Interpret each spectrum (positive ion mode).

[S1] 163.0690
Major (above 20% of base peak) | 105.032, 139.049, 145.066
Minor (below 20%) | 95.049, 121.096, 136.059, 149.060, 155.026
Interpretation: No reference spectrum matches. No confident formula. Mass differences fit HCN to 136.059. RT = 79 s

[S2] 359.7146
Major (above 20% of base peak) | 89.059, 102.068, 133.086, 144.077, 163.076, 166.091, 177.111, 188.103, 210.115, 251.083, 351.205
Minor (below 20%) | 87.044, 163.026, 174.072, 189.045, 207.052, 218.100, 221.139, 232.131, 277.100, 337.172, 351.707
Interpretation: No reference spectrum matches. No confident formula. Low-mass fragments fit 133.086 C6H13O3+, 89.059 C4H9O2+, 87.044 C4H7O2+. RT = 179 s

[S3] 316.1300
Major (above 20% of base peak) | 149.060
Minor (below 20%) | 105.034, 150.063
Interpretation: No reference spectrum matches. Ranked ion formulas (unconfirmed): C16H18N3O4+ (score 0.16, explains 78%). RT = 81 s

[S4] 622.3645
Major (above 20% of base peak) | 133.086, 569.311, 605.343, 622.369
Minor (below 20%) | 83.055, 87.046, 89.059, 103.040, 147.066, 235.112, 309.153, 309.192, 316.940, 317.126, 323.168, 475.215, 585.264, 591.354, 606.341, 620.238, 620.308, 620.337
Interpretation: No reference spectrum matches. No confident formula. Low-mass fragments fit 147.066 C7H7N4+, 133.086 C6H13O3+, 89.059 C4H9O2+. RT = 171 s

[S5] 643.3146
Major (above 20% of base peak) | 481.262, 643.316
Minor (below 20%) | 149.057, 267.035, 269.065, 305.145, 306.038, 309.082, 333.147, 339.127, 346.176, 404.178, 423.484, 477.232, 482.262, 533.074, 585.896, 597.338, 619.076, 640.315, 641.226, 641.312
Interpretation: C26H52NaO16+; most likely C26H52O16 as [M+Na]+. No structure assigned. A better scan would help confirm this. Confidence 0.73. RT = 145 s.
Peak assignments: 267.035 C8H11O10+; 269.065 C12H13O7+; 309.082 C11H17O10+; 333.147 C22H21O3+; 481.262 C20H42NaO11+; 643.316 C26H52NaO16+ precursor
Chance of each structure for C26H52O16 [M+Na]+: OCCOCCOCCOCCOCCOCCOCCOCCOCCOCCOC1OC(CO)C(O)C(O)C1O (in silico), p=0.11; OCCOCCOCCOCCOCCOCCOCCOCCOCCOCCOCC1OC(O)C(O)C(O)C1O, p=0.03; none of these, p=0.86

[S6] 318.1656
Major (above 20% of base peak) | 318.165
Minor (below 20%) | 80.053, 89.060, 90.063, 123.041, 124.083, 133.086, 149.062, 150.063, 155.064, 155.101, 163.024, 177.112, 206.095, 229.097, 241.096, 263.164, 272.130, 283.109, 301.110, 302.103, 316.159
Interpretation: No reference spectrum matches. No confident formula. RT = 171 s

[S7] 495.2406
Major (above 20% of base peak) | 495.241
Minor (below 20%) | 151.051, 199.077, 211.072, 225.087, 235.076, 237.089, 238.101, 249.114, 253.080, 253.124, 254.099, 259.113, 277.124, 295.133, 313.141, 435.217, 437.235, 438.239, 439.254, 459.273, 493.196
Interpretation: Ion formula probably C20H40NaO12+. A better scan would help confirm this. Confidence 0.81. RT = 156 s.
Peak assignments: 277.124 C10H22NaO7+; 437.235 C18H38NaO10+ loss of C2H2O2; 495.241 C20H40NaO12+ precursor

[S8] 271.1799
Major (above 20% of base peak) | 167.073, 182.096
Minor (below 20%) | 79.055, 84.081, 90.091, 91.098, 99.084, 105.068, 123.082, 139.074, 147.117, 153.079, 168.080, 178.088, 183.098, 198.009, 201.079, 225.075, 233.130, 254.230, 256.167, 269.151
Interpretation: [M+H]+ of C17H22N2O; best candidate, uncertain: Doxylamine, CN(C)CCOC(C)(c1ccccc1)c1ccccn1. Likely class: Benzene and substituted derivatives. Confidence 0.58. RT = 120 s.
Peak assignments: 84.081 C5H10N+; 90.091 C4H12NO+; 147.117 C11H15+; 167.073 C12H9N+•; 168.080 C12H10N+; 182.096 C13H12N+ loss of C4H11NO
Chance of each structure for C17H22N2O [M+H]+: Doxylamine, CN(C)CCOC(C)(c1ccccc1)c1ccccn1, p=0.58; none of these, p=0.42

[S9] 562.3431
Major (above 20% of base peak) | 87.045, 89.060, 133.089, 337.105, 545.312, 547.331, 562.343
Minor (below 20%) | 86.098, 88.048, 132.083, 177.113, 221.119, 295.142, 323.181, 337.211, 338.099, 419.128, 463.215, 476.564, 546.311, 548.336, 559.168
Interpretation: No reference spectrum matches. No confident formula. Low-mass fragments fit 89.060 C4H9O2+, 87.045 C4H7O2+. RT = 182 s

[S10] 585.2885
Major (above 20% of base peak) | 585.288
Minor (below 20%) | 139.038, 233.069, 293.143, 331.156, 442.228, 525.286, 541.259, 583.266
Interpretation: Ion formula probably C24H50KO13+. Another ion of the same compound would help confirm this. RT = 163 s

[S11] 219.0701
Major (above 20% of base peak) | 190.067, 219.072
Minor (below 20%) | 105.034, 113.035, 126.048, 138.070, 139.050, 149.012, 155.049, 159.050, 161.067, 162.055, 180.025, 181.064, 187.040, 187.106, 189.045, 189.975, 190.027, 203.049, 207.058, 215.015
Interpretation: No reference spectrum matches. No confident formula. Mass differences fit C2H4O2 to 159.050. RT = 142 s

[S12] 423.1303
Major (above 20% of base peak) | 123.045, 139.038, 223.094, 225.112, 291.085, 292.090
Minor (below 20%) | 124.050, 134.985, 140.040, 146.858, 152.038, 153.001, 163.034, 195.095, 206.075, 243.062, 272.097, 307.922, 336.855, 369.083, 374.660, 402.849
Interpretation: Ion formula probably C20H23O10+. Likely class: Flavonoids. Confidence 0.59. RT = 95 s.
Peak assignments: 139.038 C7H7O3+; 225.112 C12H17O4+; 291.085 C15H15O6+
Chance of each structure for C20H22O10 [M+H]+: Oc1ccc(C2Oc3cc(OC4OCC(O)C(O)C4O)cc(O)c3CC2O)cc1O, p=0.15; OCC1OC(Oc2cc(O)c3c(c2)OC(c2ccc(O)c(O)c2)C(O)C3)C(O)C1O, p=0.05; none of these, p=0.80

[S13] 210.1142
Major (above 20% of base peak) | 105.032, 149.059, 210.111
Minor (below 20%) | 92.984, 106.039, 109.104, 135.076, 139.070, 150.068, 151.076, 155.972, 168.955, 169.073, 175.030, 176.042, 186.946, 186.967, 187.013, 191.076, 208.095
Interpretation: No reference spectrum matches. No confident formula. Low-mass fragments fit 151.076 C9H11O2+. RT = 73 s

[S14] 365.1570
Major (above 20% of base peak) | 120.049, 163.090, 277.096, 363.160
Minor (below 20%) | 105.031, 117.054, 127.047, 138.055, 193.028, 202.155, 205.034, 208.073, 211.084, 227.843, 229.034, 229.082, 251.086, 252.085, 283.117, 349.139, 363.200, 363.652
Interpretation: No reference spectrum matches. No confident formula. Low-mass fragments fit 138.055 C7H8NO2+, 117.054 C5H9O3+. RT = 126 s

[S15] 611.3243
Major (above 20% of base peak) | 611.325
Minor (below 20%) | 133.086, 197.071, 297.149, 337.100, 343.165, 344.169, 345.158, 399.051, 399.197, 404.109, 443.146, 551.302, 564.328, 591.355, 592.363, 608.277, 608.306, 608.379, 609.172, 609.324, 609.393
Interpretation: Ion formula probably C26H52NaO14+. Another ion of the same compound would help confirm this. RT = 186 s

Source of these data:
Sample origin: Homo sapiens
Instrument: maXis
Study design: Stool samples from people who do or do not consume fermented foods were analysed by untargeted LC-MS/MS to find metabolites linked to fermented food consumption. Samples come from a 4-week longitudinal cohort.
Material: feces
Data set: Danone fermentation study
